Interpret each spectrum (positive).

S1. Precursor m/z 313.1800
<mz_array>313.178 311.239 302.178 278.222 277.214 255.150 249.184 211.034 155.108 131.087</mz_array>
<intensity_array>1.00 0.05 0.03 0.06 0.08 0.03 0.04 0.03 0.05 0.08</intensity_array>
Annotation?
Best ion formula, uncertain: C20H25O3+. The call may need more than this one scan. Elutes at 406 s.

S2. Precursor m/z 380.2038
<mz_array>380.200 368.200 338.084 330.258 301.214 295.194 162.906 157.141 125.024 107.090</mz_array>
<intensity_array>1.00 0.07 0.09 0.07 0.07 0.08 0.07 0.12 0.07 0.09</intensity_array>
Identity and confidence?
Best ion formula, uncertain: C22H31NNaOS+. Another ion of the same compound would help confirm this. Elutes at 523 s.

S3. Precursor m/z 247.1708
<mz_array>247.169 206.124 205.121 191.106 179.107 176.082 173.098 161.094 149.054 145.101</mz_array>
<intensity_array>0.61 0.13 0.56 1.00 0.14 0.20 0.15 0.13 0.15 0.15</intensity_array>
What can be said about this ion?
Fragment formulas: 205.121 C13H17O2+, 191.106 C12H15O2+. Best ion formula, uncertain: C16H23O2+. Estimated probability 0.57. Elutes at 178 s.

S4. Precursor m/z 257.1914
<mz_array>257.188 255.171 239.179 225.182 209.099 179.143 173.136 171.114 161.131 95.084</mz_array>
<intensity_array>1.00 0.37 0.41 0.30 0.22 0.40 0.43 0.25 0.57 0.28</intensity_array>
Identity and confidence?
Fragment formulas: 239.179 C18H23+, 179.143 C12H19O+, 161.131 C12H17+. Best ion formula, uncertain: C18H25O+. Much of the strong signal is not assigned to this ion. Elutes at 396 s.

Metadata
Sample origin: Cyanobacteria
Mass spectrometer: maXis
Preparation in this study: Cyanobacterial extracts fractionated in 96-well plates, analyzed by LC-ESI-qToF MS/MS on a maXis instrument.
Sample metadata: method: LC-ESI-qToF MS/MS, maXis
Data set: Cyanobacteria
